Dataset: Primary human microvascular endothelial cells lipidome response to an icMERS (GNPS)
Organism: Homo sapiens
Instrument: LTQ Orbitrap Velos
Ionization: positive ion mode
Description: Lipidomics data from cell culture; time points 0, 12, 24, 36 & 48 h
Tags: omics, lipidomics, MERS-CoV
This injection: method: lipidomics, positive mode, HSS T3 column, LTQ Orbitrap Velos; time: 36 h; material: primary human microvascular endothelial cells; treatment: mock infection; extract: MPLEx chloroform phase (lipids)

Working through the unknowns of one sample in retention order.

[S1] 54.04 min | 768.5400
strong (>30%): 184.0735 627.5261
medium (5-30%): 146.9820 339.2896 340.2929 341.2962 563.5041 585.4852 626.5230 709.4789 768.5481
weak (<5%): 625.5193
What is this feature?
Ion formula probably C43H77NO8P+. The selected precursor is its M+2 isotope peak. (p = 0.58)

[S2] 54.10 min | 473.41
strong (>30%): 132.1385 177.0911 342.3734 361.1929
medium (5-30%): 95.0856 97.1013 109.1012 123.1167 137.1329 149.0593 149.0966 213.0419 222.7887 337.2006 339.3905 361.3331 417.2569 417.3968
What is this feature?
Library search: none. No formula scored well. By mass alone: 149.0966 C10H13O+, 137.1329 C10H17+, 132.1385 C7H18NO+, 123.1167 C9H15+, 109.1012 C8H13+, 97.1013 C7H13+, 95.0856 C7H11+.

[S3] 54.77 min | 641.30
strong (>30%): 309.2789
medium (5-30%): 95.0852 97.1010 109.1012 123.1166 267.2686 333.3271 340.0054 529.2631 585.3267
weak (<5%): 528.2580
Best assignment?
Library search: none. No formula scored well. By mass alone: 123.1166 C9H15+, 109.1012 C8H13+, 97.1010 C7H13+, 95.0852 C7H11+.

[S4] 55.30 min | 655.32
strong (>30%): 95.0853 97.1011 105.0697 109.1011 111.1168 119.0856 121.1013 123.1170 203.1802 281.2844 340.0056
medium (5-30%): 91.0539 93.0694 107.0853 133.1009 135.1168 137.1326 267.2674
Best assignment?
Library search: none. No formula scored well. By mass alone: 137.1326 C10H17+, 135.1168 C10H15+, 133.1009 C10H13+, 123.1170 C9H15+, 121.1013 C9H13+, 119.0856 C9H11+, 111.1168 C8H15+, 109.1011 C8H13+, 107.0853 C8H11+, 105.0697 C8H9+, 97.1011 C7H13+, 95.0853 C7H11+, 93.0694 C7H9+, 91.0539 C7H7+.

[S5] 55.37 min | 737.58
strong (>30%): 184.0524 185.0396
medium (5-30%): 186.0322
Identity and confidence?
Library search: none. No formula scored well.

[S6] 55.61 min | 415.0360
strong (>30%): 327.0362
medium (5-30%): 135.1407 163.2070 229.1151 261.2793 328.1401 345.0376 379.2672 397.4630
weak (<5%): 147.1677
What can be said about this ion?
Likely inorganic or metal-containing ion. A better scan would help confirm this. (p = 0.78)

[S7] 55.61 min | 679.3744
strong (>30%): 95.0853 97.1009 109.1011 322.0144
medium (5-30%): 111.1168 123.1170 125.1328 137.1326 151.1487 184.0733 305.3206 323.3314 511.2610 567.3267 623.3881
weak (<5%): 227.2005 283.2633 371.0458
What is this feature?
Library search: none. No formula scored well. By mass alone: 151.1487 C11H19+, 137.1326 C10H17+, 125.1328 C9H17+, 123.1170 C9H15+, 111.1168 C8H15+, 109.1011 C8H13+, 97.1009 C7H13+, 95.0853 C7H11+.

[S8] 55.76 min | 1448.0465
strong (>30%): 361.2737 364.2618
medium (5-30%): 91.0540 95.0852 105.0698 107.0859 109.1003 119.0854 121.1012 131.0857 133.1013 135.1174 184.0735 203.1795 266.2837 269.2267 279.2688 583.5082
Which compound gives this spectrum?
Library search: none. No formula scored well. By mass alone: 135.1174 C10H15+, 133.1013 C10H13+, 131.0857 C10H11+, 121.1012 C9H13+, 119.0854 C9H11+, 109.1003 C8H13+, 107.0859 C8H11+, 105.0698 C8H9+, 95.0852 C7H11+, 91.0540 C7H7+.

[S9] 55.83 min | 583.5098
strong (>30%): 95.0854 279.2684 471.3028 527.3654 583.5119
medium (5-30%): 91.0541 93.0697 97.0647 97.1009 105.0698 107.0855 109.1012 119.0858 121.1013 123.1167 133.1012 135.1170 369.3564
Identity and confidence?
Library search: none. No formula scored well. By mass alone: 135.1170 C10H15+, 133.1012 C10H13+, 123.1167 C9H15+, 121.1013 C9H13+, 119.0858 C9H11+, 109.1012 C8H13+, 107.0855 C8H11+, 105.0698 C8H9+, 97.1009 C7H13+, 95.0854 C7H11+, 93.0697 C7H9+, 91.0541 C7H7+.

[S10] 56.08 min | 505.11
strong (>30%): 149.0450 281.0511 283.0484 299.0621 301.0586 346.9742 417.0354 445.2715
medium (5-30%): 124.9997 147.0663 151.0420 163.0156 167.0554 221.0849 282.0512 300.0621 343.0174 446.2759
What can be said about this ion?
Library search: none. No formula scored well.

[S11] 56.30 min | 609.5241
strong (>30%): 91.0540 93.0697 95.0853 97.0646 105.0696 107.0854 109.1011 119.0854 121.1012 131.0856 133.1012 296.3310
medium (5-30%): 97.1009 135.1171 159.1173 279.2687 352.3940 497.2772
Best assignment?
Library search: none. No formula scored well. By mass alone: 159.1173 C12H15+, 135.1171 C10H15+, 133.1012 C10H13+, 131.0856 C10H11+, 121.1012 C9H13+, 119.0854 C9H11+, 109.1011 C8H13+, 107.0854 C8H11+, 105.0696 C8H9+, 97.1009 C7H13+, 95.0853 C7H11+, 93.0697 C7H9+, 91.0540 C7H7+.

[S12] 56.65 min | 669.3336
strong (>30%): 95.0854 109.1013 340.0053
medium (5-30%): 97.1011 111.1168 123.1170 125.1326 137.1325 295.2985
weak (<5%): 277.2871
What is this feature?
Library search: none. No formula scored well. By mass alone: 137.1325 C10H17+, 125.1326 C9H17+, 123.1170 C9H15+, 111.1168 C8H15+, 109.1013 C8H13+, 97.1011 C7H13+, 95.0854 C7H11+.

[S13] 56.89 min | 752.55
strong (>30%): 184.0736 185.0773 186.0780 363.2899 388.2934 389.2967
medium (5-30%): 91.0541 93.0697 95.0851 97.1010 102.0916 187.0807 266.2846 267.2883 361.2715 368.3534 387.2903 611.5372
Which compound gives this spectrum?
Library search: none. No formula scored well. By mass alone: 102.0916 C5H12NO+, 97.1010 C7H13+, 95.0851 C7H11+, 93.0697 C7H9+, 91.0541 C7H7+.

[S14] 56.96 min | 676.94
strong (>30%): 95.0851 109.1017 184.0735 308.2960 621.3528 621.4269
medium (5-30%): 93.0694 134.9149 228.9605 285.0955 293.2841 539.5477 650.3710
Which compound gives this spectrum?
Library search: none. No formula scored well. By mass alone: 109.1017 C8H13+, 95.0851 C7H11+, 93.0694 C7H9+.

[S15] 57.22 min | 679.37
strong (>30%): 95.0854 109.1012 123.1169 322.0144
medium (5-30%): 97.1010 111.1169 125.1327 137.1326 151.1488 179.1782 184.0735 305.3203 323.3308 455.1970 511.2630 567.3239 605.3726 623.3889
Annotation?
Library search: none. No formula scored well. By mass alone: 151.1488 C11H19+, 137.1326 C10H17+, 125.1327 C9H17+, 123.1169 C9H15+, 111.1169 C8H15+, 109.1012 C8H13+, 97.1010 C7H13+, 95.0854 C7H11+.

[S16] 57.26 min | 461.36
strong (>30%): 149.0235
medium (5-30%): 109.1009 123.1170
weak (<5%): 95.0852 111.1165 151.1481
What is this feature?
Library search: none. No formula scored well. By mass alone: 123.1170 C9H15+, 109.1009 C8H13+.

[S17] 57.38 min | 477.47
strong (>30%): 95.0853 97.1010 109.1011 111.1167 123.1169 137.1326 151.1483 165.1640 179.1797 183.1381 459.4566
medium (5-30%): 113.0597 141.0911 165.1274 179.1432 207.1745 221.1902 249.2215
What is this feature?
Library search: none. No formula scored well. By mass alone: 165.1640 C12H21+, 151.1483 C11H19+, 137.1326 C10H17+, 123.1169 C9H15+, 111.1167 C8H15+, 109.1011 C8H13+, 97.1010 C7H13+, 95.0853 C7H11+.

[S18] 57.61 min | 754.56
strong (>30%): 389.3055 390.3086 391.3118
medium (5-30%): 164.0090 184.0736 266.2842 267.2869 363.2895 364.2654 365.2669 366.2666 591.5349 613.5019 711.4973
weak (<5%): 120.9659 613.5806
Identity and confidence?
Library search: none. No formula scored well.

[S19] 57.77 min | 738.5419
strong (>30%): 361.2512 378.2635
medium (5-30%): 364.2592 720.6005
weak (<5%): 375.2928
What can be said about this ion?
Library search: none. No formula scored well.

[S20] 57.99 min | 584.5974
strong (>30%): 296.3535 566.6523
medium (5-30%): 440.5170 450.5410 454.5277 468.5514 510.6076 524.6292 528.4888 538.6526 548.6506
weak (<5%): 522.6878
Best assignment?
Likely inorganic or metal-containing ion. (p = 0.65)

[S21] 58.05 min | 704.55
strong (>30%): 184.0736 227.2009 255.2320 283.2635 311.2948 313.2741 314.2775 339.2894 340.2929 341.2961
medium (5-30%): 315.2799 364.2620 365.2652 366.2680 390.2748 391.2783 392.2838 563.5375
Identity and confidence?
Ion formula probably C39H77NO7P+. The selected precursor is its M+2 isotope peak. (p = 0.50)

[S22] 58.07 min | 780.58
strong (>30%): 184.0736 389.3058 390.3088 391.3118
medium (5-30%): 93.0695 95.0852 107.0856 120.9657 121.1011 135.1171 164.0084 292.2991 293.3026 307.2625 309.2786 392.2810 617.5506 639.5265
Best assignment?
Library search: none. No formula scored well. By mass alone: 135.1171 C10H15+, 121.1011 C9H13+, 107.0856 C8H11+, 95.0852 C7H11+, 93.0695 C7H9+.

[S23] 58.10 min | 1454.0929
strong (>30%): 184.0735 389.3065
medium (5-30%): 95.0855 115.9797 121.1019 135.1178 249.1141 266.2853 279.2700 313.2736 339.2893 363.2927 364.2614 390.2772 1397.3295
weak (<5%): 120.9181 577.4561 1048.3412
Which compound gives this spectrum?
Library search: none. No formula scored well. By mass alone: 135.1178 C10H15+, 121.1019 C9H13+, 95.0855 C7H11+.

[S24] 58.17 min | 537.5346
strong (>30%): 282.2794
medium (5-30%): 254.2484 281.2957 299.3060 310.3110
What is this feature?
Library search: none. No formula scored well.

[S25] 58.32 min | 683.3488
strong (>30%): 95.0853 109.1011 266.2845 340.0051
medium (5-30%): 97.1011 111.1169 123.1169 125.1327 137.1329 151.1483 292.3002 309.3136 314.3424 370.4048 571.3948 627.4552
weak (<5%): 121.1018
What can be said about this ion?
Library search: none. No formula scored well. By mass alone: 151.1483 C11H19+, 137.1329 C10H17+, 125.1327 C9H17+, 123.1169 C9H15+, 111.1169 C8H15+, 109.1011 C8H13+, 97.1011 C7H13+, 95.0853 C7H11+.
